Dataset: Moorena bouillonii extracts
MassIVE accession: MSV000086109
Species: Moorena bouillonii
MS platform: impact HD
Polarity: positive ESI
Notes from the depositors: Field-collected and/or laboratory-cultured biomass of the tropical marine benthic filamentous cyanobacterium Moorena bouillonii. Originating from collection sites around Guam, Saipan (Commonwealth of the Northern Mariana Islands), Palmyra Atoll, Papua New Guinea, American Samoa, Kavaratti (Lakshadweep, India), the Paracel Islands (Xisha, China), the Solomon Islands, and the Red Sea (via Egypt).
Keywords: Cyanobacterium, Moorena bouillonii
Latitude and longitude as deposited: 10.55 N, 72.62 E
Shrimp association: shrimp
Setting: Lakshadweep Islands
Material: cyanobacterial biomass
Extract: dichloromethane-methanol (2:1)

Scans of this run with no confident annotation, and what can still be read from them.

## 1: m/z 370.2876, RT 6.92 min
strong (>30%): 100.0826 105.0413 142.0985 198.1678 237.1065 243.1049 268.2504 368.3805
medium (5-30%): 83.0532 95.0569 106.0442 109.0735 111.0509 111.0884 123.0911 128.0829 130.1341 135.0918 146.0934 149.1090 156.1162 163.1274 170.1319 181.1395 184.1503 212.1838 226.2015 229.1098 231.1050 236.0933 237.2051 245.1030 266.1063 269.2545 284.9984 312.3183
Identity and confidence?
Fragments with one fitting formula: 135.0918 C8H11N2+, 130.1341 C6H16N3+, 123.0911 C7H11N2+.

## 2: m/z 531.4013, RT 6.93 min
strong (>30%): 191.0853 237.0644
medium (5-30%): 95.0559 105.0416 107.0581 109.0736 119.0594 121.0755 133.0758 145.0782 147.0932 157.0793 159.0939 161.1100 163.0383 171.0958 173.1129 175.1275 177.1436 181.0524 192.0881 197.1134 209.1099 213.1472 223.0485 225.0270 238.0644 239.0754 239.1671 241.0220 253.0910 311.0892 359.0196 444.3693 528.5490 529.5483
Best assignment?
Fragments with one fitting formula: 133.0758 C8H9N2+, 121.0755 C7H9N2+.

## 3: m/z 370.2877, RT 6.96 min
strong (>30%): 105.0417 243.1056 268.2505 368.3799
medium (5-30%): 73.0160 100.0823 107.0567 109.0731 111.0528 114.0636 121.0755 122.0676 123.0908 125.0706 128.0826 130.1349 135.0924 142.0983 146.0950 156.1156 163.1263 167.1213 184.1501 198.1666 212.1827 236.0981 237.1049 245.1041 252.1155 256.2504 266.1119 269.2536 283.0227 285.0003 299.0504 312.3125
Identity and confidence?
Fragments with one fitting formula: 125.0706 C6H9N2O+, 121.0755 C7H9N2+.

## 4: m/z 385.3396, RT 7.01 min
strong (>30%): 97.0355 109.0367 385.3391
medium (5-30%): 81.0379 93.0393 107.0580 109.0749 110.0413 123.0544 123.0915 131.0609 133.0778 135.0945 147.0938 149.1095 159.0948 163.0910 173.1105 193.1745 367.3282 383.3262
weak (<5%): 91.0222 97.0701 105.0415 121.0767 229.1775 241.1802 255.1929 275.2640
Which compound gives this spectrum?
Losses from the precursor: H2O to 367.3282. Fragments with one fitting formula: 131.0609 C8H7N2+, 123.0915 C7H11N2+.

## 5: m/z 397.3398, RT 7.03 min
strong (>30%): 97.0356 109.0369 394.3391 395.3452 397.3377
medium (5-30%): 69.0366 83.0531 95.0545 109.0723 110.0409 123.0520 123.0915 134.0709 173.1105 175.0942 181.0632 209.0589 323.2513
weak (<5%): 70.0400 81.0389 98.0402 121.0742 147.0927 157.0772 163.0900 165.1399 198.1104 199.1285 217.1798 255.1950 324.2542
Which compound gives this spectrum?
Fragments with one fitting formula: 134.0709 C7H8N3+, 123.0915 C7H11N2+.

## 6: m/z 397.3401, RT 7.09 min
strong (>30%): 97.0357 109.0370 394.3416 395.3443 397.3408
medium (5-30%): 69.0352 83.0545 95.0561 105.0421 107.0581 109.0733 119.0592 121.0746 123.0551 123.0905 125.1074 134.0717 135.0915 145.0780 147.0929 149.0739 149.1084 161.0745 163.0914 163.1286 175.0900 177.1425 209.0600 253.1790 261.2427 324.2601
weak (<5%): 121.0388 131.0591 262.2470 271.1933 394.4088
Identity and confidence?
Fragments with one fitting formula: 135.0915 C8H11N2+, 125.1074 C7H13N2+, 123.0551 C6H7N2O+.

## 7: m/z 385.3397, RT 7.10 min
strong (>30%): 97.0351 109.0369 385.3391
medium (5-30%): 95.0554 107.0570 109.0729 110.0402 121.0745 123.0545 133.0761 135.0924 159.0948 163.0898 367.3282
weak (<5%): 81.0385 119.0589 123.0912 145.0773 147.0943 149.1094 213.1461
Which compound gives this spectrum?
Losses from the precursor: H2O to 367.3282. Fragments with one fitting formula: 133.0761 C8H9N2+.

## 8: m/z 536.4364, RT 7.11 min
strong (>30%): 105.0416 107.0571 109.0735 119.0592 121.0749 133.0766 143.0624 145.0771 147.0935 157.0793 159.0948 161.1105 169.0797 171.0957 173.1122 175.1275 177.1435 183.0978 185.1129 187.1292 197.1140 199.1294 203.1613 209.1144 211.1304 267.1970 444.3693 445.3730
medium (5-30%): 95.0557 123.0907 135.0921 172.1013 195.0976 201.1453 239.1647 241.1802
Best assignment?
Fragments with one fitting formula: 135.0921 C8H11N2+, 133.0766 C8H9N2+.

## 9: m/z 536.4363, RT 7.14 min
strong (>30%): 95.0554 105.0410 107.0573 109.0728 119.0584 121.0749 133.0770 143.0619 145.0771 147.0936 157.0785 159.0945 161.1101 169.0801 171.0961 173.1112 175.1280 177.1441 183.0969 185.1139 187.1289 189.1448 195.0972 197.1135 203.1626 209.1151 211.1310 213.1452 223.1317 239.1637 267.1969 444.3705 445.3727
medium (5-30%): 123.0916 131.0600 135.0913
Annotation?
Losses from the precursor: C3H9NO2 to 445.3727. Fragments with one fitting formula: 135.0913 C8H11N2+, 131.0600 C8H7N2+, 123.0916 C7H11N2+.

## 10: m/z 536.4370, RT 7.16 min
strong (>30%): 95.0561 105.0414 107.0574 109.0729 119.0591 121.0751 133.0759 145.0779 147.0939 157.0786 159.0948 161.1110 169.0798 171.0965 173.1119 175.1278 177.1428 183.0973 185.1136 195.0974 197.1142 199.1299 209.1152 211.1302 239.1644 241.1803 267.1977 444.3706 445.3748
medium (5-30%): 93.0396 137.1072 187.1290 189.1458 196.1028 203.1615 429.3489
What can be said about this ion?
Fragments with one fitting formula: 137.1072 C8H13N2+, 133.0759 C8H9N2+.

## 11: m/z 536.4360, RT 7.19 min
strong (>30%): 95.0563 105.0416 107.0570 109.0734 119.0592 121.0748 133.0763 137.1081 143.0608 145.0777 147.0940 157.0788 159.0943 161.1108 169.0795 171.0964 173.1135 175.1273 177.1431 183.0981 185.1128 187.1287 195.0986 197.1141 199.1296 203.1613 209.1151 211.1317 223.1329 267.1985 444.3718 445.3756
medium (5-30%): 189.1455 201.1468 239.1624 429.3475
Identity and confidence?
Fragments with one fitting formula: 143.0608 C9H7N2+, 133.0763 C8H9N2+.

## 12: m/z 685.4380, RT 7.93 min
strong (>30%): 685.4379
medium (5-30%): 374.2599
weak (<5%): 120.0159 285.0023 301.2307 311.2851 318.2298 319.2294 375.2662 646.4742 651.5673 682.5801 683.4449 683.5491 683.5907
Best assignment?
Likely Tris(2,4-di-tert-butylphenyl)phosphate, CC(C)(C)c1ccc(OP(=O)(Oc2ccc(C(C)(C)C)cc2C(C)(C)C)Oc2ccc(C(C)(C)C)cc2C(C)(C)C)c(C(C)(C)C)c1 (C42H63O4P, [M+Na]+). This ion alone may not settle the call. Confidence 0.82.
Peak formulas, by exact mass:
  374.2599 C27H34O+•
  685.4379 C42H63NaO4P+ precursor

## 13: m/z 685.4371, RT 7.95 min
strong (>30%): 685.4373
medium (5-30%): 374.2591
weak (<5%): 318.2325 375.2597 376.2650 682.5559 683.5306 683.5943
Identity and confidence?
[M+Na]+ of C42H63O4P; best candidate, uncertain: Tris(2,4-di-tert-butylphenyl)phosphate, CC(C)(C)c1ccc(OP(=O)(Oc2ccc(C(C)(C)C)cc2C(C)(C)C)Oc2ccc(C(C)(C)C)cc2C(C)(C)C)c(C(C)(C)C)c1. This ion alone may not settle the call. Confidence 0.50.

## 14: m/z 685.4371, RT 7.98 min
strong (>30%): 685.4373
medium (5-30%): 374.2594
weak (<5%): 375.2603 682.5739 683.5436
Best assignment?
[M+Na]+ of C42H63O4P; best candidate, uncertain: Tris(2,4-di-tert-butylphenyl)phosphate, CC(C)(C)c1ccc(OP(=O)(Oc2ccc(C(C)(C)C)cc2C(C)(C)C)Oc2ccc(C(C)(C)C)cc2C(C)(C)C)c(C(C)(C)C)c1. This ion alone may not settle the call. Confidence 0.53.

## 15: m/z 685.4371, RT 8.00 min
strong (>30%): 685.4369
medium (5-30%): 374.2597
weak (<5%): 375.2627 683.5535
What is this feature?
[M+Na]+ of C42H63O4P; best candidate, uncertain: Tris(2,4-di-tert-butylphenyl)phosphate, CC(C)(C)c1ccc(OP(=O)(Oc2ccc(C(C)(C)C)cc2C(C)(C)C)Oc2ccc(C(C)(C)C)cc2C(C)(C)C)c(C(C)(C)C)c1. This ion alone may not settle the call. Confidence 0.51.
Peak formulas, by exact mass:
  374.2597 C27H34O+•
  685.4369 C42H63NaO4P+ precursor

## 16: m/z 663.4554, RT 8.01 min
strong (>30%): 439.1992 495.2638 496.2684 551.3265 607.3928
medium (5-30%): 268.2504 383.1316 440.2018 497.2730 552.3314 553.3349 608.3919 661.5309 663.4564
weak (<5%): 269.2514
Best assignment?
Composition C42H64O4P+; not identified further. This scan alone may not settle the call.
